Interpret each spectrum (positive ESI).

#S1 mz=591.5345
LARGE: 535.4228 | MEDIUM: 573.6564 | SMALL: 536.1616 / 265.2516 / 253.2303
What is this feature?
Ion formula probably C38H71O4+. This scan alone may not settle the call. Much of the strong signal is not assigned to this ion. RT = 57.6 min

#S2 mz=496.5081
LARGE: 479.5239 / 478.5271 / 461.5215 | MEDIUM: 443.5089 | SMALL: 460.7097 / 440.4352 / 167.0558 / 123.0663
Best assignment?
Reads as inorganic or metal-containing ion. Confidence 0.80. RT = 57.7 min

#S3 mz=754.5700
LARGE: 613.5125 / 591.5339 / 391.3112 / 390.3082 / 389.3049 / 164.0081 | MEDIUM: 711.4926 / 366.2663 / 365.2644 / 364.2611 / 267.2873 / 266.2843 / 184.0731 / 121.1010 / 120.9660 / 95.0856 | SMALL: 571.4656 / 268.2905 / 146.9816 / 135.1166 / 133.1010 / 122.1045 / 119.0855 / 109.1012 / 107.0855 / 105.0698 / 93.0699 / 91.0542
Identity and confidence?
Ion formula probably C43H81NO7P+. This scan alone may not settle the call. Confidence 0.54. RT = 57.7 min.
Fragment ions: m/z 91.0542 C7H7+; m/z 93.0699 C7H9+; m/z 95.0856 C7H11+; m/z 105.0698 C8H9+; m/z 107.0855 C8H11+; m/z 109.1012 C8H13+; m/z 119.0855 C9H11+; m/z 121.1010 C9H13+; m/z 133.1010 C10H13+; m/z 135.1166 C10H15+; m/z 184.0731 C5H15NO4P+; m/z 266.2843 C18H36N+; m/z 389.3049 C25H41O3+; m/z 591.5339 C38H71O4+

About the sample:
Organism: Homo sapiens
Acquired on: LTQ Orbitrap Velos
Study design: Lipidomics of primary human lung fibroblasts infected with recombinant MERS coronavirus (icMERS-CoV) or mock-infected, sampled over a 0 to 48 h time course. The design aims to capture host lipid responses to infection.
Material: primary lung fibroblasts
Time: 36 h
Treatment: mock infection (control)
Method: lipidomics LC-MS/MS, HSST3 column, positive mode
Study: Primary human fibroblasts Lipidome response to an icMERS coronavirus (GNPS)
